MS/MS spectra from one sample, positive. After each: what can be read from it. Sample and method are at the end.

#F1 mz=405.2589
(109.1004 2)[C8H13+]  (127.1108 2)[C8H15O+]  (149.0223 11)[C8H5O3+]  (167.0326 1)[C8H7O4+]  (261.1443 3)[C14H22NaO3+]  (279.1547 28)[C14H24NaO4+]  (301.1753 4)[C17H26NaO3+]  (387.2476 6)[C22H36NaO4+ loss of H2O]  (405.2583 100)[C22H38NaO5+ precursor]
Ion formula probably C22H38NaO5+. This ion alone may not settle the call. Observed at 10.4 min.

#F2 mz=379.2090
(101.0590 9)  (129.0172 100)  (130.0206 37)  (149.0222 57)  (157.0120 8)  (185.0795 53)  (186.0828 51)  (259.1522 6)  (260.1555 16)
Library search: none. Candidate ion formulas, none certain: C21H31O6+ (67% of fragment height). Low-mass fragments fit 157.0120 C6H5O5+, 129.0172 C5H5O4+, 101.0590 C5H9O2+. Observed at 10.4 min.

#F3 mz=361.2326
(129.0172 100)[C5H5O4+]  (139.0015 4)  (147.0277 14)  (157.0121 8)  (185.0795 30)[C9H13O4+]
Likely formula C20H34O4 ([M+Na]+, ion C20H34NaO4+). This ion alone may not settle the call. Observed at 10.4 min.

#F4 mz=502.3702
(85.1007 25)[C6H13+]  (87.0435 8)[C4H7O2+]  (89.0591 100)  (93.0693 6)[C7H9+]  (121.0639 55)[C8H9O+]  (133.0850 72)  (135.0795 5)[C9H11O+]  (147.0794 13)[C10H11O+]  (149.0951 7)[C10H13O+]  (165.0899 40)[C10H13O2+]  (177.1110 20)  (209.1158 15)[C12H17O3+]  (247.2040 24)[C17H27O+]  (271.1519 6)[C14H23O5+]  (291.2298 40)  (335.2557 6)  (359.2040 46)[C18H31O7+]  (485.3441 28)[C27H49O7+ loss of NH3]
Tentatively CCCCCCCCCc1ccc(OCCOCCOCCOCCOCCOCCO)cc1 or a related isomer (C27H48O7, [M+NH4]+). Observed at 10.6 min.
Candidates for C27H48O7 [M+NH4]+, with the chance of each: CCCCCCC(C)(C)c1ccc(OCCOCCOCCOCCOCCOCCO)cc1: 0.21; CCCCCCCCCc1ccc(OCCOCCOCCOCCOCCOCCO)cc1: 0.14; not listed: 0.65

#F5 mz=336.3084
(85.1006 18)[C6H13+]  (89.0591 100)  (100.0749 4)  (107.0695 6)[C4H11O3+]  (133.0849 28)  (151.0954 65)[C6H15O4+]  (319.2819 21)[C18H39O4+ loss of NH3]
Likely Triethylene Glycol Monododecyl Ether, CCCCCCCCCCCCOCCOCCOCCO or a close isomer (C18H38O4, [M+NH4]+). Observed at 10.8 min.
Candidates for C18H38O4 [M+NH4]+, with the chance of each: Triethylene Glycol Monododecyl Ether, CCCCCCCCCCCCOCCOCCOCCO: 0.72; 2-[2-[2-(10-methylundecoxy)ethoxy]ethoxy]ethanol, CC(C)CCCCCCCCCOCCOCCOCCO: 0.06; 2-[2-[2-(3-methylundecoxy)ethoxy]ethoxy]ethanol, CCCCCCCCC(C)CCOCCOCCOCCO: 0.05; 2-[2-[2-(9-methylundecoxy)ethoxy]ethoxy]ethanol, CCC(C)CCCCCCCCOCCOCCOCCO: 0.04; 2-[2-[2-(5-methylundecoxy)ethoxy]ethoxy]ethanol, CCCCCCC(C)CCCCOCCOCCOCCO: 0.03; not listed: 0.10

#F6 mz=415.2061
(111.1161 6)[C8H15+]  (121.0639 4)[C8H9O+]  (155.0668 4)[C6H12NaO3+]  (175.0143 100)  (303.0817 11)[C14H16NaO6+]  (415.2046 55)[C22H32NaO6+ precursor]
Likely formula C22H32O6 ([M+Na]+, ion C22H32NaO6+). Observed at 10.6 min.

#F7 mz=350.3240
(85.1007 48)[C6H13+]  (87.0435 4)[C4H7O2+]  (89.0591 72)  (99.1162 5)[C7H15+]  (107.0695 7)[C4H11O3+]  (133.0850 21)  (151.0955 100)[C6H15O4+]  (185.1524 16)[C11H21O2+]  (309.2016 4)  (333.2977 22)[C19H41O4+ loss of NH3]
Tentatively 2-[2-(2-tridecoxyethoxy)ethoxy]ethanol, CCCCCCCCCCCCCOCCOCCOCCO or a related isomer (C19H40O4, [M+NH4]+). Observed at 10.7 min.
Candidates for C19H40O4 [M+NH4]+, with the chance of each: 2-[2-(2-tridecoxyethoxy)ethoxy]ethanol, CCCCCCCCCCCCCOCCOCCOCCO: 0.57; not listed: 0.43

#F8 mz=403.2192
(125.0951 6)[C8H13O+]  (149.0223 6)  (178.9702 100)[C2H5NaO6P+]  (291.0947 27)[C10H21NaO6P+]  (403.2204 11)[C18H37NaO6P+ precursor]
Ion formula probably C18H37NaO6P+. Observed at 10.6 min.
Candidates for C18H37O6P [M+Na]+, with the chance of each: 2-[bis(2-ethylhexoxy)phosphoryloxy]acetic acid, CCCCC(CC)COP(=O)(OCC(=O)O)OCC(CC)CCCC: 0.34; not listed: 0.66

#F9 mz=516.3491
(85.1007 18)[C6H13+]  (87.0435 48)[C4H7O2+]  (89.0591 19)  (103.0382 100)[C4H7O3+]  (121.0639 28)[C8H9O+]  (131.0694 39)[C6H11O3+]  (133.0850 15)  (135.0794 22)[C9H11O+]  (147.0642 11)[C6H11O4+]  (165.0898 22)[C10H13O2+]  (175.0956 9)[C8H15O4+]  (179.1054 15)[C11H15O2+]  (209.1158 9)[C12H17O3+]  (221.1158 13)[C13H17O3+]  (241.1418 28)[C13H21O4+]  (247.2039 13)[C17H27O+]  (291.2297 18)[C19H31O2+]  (373.1831 26)[C18H29O8+]
Tentatively CCCCCCCCCc1ccc(OCCOCCOCCOCCOCCOCC(=O)O)cc1 or a related isomer (C27H46O8, [M+NH4]+). Observed at 10.5 min.
Candidates for C27H46O8 [M+NH4]+, with the chance of each: CCCCCCCCCc1ccc(OCCOCCOCCOCCOCCOCC(=O)O)cc1: 0.42; CCC(C)CCC(CC)c1ccc(OCCOCCOCCOCCOCCOCC(=O)O)cc1: 0.08; not listed: 0.50

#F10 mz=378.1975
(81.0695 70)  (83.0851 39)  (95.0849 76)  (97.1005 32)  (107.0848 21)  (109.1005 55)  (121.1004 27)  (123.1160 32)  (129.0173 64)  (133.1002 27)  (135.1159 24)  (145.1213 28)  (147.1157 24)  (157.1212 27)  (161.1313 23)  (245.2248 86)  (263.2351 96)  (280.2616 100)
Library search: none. No formula scored well. Low-mass fragments fit 161.1313 C12H17+, 157.1212 C9H17O2+, 147.1157 C11H15+, 145.1213 C8H17O2+, 135.1159 C10H15+, 133.1002 C10H13+, 129.0173 C5H5O4+, 123.1160 C9H15+, 121.1004 C9H13+, 109.1005 C8H13+, 107.0848 C8H11+, 97.1005 C7H13+, 95.0849 C7H11+, 83.0851 C6H11+, 81.0695 C6H9+. Observed at 10.4 min.

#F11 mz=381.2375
(98.9834 32)[H4O4P+]  (110.9833 10)[CH4O4P+]  (138.9780 42)[C2H4O5P+]  (156.9885 100)[C2H6O6P+]
Likely formula C18H37O6P ([M+H]+, ion C18H38O6P+). Observed at 10.7 min.
Candidates for C18H37O6P [M+H]+, with the chance of each: CCCCCCCCCCCCCCCCOC(=O)COP(=O)(O)O (in silico): 0.08; 2-[hexadecoxy(hydroxy)phosphoryl]oxyacetic acid, CCCCCCCCCCCCCCCCOP(=O)(O)OCC(=O)O: 0.03; not listed: 0.89

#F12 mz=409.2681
(85.0279 41)[C4H5O2+]  (103.0382 4)[C4H7O3+]  (167.0092 100)[C4H8O5P+]  (185.0196 23)[C4H10O6P+]  (208.0355 5)
Ion formula probably C20H42O6P+. Observed at 10.3 min.

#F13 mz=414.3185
(85.1007 20)[C6H13+]  (89.0591 53)  (93.0693 9)[C7H9+]  (121.0640 71)[C8H9O+]  (133.0850 27)  (147.0794 6)[C10H11O+]  (165.0899 46)[C10H13O2+]  (177.1110 7)  (183.1004 5)[C10H15O3+]  (209.1158 12)[C12H17O3+]  (247.2040 5)  (271.1523 100)[C14H23O5+]  (291.2297 7)  (397.2921 12)[C23H41O5+ loss of NH3]
Likely formula C23H40O5 ([M+NH4]+, ion C23H44NO5+). Observed at 10.6 min.
Candidates for C23H40O5 [M+NH4]+, with the chance of each: CCCCCCC(C)(C)c1ccc(OCCOCCOCCOCCO)cc1: 0.30; not listed: 0.70

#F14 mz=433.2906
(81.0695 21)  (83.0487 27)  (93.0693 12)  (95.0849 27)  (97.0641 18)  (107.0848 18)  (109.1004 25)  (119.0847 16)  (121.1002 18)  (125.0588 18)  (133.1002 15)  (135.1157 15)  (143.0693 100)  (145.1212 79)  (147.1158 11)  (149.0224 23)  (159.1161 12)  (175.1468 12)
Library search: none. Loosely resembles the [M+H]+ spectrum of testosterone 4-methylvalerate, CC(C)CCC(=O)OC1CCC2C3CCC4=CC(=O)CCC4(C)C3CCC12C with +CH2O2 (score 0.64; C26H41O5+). Candidate ion formulas, none certain: C26H41O5+ (100% of fragment height). Low-mass fragments fit 159.1161 C12H15+, 147.1158 C11H15+, 145.1212 C8H17O2+, 143.0693 C7H11O3+, 135.1157 C10H15+, 133.1002 C10H13+, 125.0588 C7H9O2+, 121.1002 C9H13+, 119.0847 C9H11+, 109.1004 C8H13+, 107.0848 C8H11+, 97.0641 C6H9O+, 95.0849 C7H11+, 93.0693 C7H9+, 83.0487 C5H7O+, 81.0695 C6H9+. Observed at 10.7 min.

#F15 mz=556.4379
(89.0592 100)[C4H9O2+]  (107.0849 4)[C8H11+]  (115.1110 32)[C7H15O+]  (117.0902 19)[C6H13O2+]  (133.0851 74)[C6H13O3+]  (173.1525 45)[C10H21O2+]  (177.1110 26)[C8H17O4+]  (231.1936 5)[C13H27O3+]  (283.1734 4)[C12H27O7+]  (371.2253 37)[C16H35O9+]
Likely Octaethylene glycol monododecyl ether, CCCCCCCCCCCCOCCOCCOCCOCCOCCOCCOCCOCCO or a close isomer (C28H58O9, [M+NH4]+). Observed at 10.4 min.
Candidates for C28H58O9 [M+NH4]+, with the chance of each: Octaethylene glycol monododecyl ether, CCCCCCCCCCCCOCCOCCOCCOCCOCCOCCOCCOCCO: 0.70; not listed: 0.30

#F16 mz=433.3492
(81.0695 13)[C6H9+]  (83.0487 22)[C5H7O+]  (93.0693 10)[C7H9+]  (95.0849 16)[C7H11+]  (97.0642 13)[C6H9O+]  (107.0847 12)[C8H11+]  (109.1005 11)[C8H13+]  (119.0847 10)[C9H11+]  (121.1003 11)[C9H13+]  (125.0589 16)[C7H9O2+]  (133.1003 11)[C10H13+]  (135.1159 11)[C10H15+]  (143.0693 100)[C7H11O3+]  (145.1003 7)[C11H13+]  (147.1157 7)[C11H15+]  (159.1159 8)[C12H15+]  (161.1315 7)[C12H17+]  (175.1469 10)[C13H19+]
Ion formula probably C24H49O6+. This ion alone may not settle the call. Observed at 10.7 min.

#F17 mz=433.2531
(81.0705 16)  (83.0496 22)  (93.0692 11)[C7H9+]  (95.0849 24)[C7H11+]  (97.0641 15)[C6H9O+]  (107.0847 12)[C8H11+]  (109.1003 22)[C8H13+]  (114.0904 11)  (119.0847 12)[C9H11+]  (121.1003 15)[C9H13+]  (125.0588 18)[C7H9O2+]  (133.1003 13)[C10H13+]  (135.1158 14)[C10H15+]  (143.0693 100)[C7H11O3+]  (145.1212 91)[C8H17O2+]  (149.0223 20)[C8H5O3+]  (175.1469 10)[C13H19+]  (209.0178 11)
Likely formula C23H38O6 ([M+Na]+, ion C23H38NaO6+). This ion alone may not settle the call. Observed at 10.7 min.

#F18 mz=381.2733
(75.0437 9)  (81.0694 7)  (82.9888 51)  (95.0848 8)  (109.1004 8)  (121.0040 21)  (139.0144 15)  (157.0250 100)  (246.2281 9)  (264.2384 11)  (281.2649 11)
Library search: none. No formula scored well. Low-mass fragments fit 109.1004 C8H13+, 95.0848 C7H11+, 81.0694 C6H9+, 75.0437 C3H7O2+. Observed at 10.3 min.

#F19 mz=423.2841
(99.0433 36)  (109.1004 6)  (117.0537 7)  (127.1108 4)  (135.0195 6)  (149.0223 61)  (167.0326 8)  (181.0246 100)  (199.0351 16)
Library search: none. Candidate ion formulas, none certain: C21H44O6P+ (96% of fragment height); C26H40NaO3+ (87% of fragment height). If right, neutral C21H43O6P, [M+H]+. Assuming C21H44O6P+: assigned ions: 199.0351 C5H12O6P+, 181.0246 C5H10O5P+, 135.0195 C4H8O3P+, 127.1108 C8H15O+, 117.0537 C5H9O3+, 109.1004 C8H13+, 99.0433 C5H7O2+. Observed at 10.4 min.

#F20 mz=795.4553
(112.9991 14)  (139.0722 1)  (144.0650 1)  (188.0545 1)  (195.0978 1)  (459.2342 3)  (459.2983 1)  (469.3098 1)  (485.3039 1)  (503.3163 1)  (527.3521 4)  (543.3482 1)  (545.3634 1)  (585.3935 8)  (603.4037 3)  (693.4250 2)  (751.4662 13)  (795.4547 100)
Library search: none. No formula scored well. Neutral losses: CO2 to 751.4662. Low-mass fragments fit 144.0650 C6H10NO3+. Observed at 10.6 min.

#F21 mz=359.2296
(134.9808 100)[CH5NaO4P+]  (247.1054 51)[C9H21NaO4P+]  (359.2291 37)[C17H37NaO4P+ precursor]
Likely formula C17H37O4P ([M+Na]+, ion C17H37NaO4P+). Observed at 10.6 min.
Candidates for C17H37O4P [M+Na]+, with the chance of each: dioctoxyphosphorylmethanol, CCCCCCCCOP(=O)(CO)OCCCCCCCC: 0.24; methyl dioctyl phosphate, CCCCCCCCOP(=O)(OC)OCCCCCCCC: 0.03; not listed: 0.73

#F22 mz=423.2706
(109.1004 11)[C8H13+]  (127.1107 20)[C8H15O+]  (149.0222 100)[C8H5O3+]  (167.0326 17)[C8H7O4+]
Ion formula probably C24H39O6+. Observed at 10.3 min.

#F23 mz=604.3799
(87.0435 36)[C4H7O2+]  (121.0639 17)[C8H9O+]  (163.0743 11)[C10H11O2+]  (177.1262 100)[C12H17O+]  (207.1002 55)[C12H15O3+]  (219.1368 8)[C14H19O2+]  (263.1625 62)[C16H23O3+]
Likely Cc1cc(CCC(=O)OCCOCCOCCOC(=O)CCc2cc(C)c(O)c(C(C)(C)C)c2)cc(C(C)(C)C)c1O (C34H50O8, [M+NH4]+). Observed at 10.6 min.
Candidates for C34H50O8 [M+NH4]+, with the chance of each: Cc1cc(CCC(=O)OCCOCCOCCOC(=O)CCc2cc(C)c(O)c(C(C)(C)C)c2)cc(C(C)(C)C)c1O: 0.85; not listed: 0.15

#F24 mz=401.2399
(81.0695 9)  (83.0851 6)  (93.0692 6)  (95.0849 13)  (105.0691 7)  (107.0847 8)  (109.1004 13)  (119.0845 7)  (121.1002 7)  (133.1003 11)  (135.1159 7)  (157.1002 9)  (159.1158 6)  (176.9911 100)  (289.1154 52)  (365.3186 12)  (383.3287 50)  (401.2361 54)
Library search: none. No formula scored well. Low-mass fragments fit 159.1158 C12H15+, 157.1002 C12H13+, 135.1159 C10H15+, 133.1003 C10H13+, 121.1002 C9H13+, 119.0845 C9H11+, 109.1004 C8H13+, 107.0847 C8H11+, 105.0691 C8H9+, 95.0849 C7H11+, 93.0692 C7H9+, 83.0851 C6H11+, 81.0695 C6H9+. Observed at 10.6 min.

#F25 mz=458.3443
(85.1007 30)[C6H13+]  (87.0435 5)[C4H7O2+]  (89.0591 99)  (93.0693 10)[C7H9+]  (121.0639 84)[C8H9O+]  (133.0850 76)  (135.0794 6)[C9H11O+]  (147.0794 13)[C10H11O+]  (149.0951 8)[C10H13O+]  (165.0899 57)[C10H13O2+]  (177.1111 13)  (209.1158 24)[C12H17O3+]  (227.1259 7)[C12H19O4+]  (247.2039 19)[C17H27O+]  (271.1523 5)[C14H23O5+]  (291.2298 26)  (315.1781 100)[C16H27O6+]  (441.3179 28)[C25H45O6+ loss of NH3]
Tentatively CCCCCCCCCc1ccc(OCCOCCOCCOCCOCCO)cc1 or a related isomer (C25H44O6, [M+NH4]+). Class: Benzene and substituted derivatives. Observed at 10.6 min.
Candidates for C25H44O6 [M+NH4]+, with the chance of each: CCCCCCC(C)(C)c1ccc(OCCOCCOCCOCCOCCO)cc1: 0.28; CCCCCCCCCc1ccc(OCCOCCOCCOCCOCCO)cc1: 0.14; not listed: 0.58

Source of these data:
Source given for the study: environmental samples
Mass spectrometer: Q Exactive
Bloom: 2
Time: time point B
Setting: BEAST 2018 mesocosm experiment
Material: sea spray aerosol
Title: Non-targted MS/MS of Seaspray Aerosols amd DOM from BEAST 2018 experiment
Tags: DOM, Seaspray, Aerosol
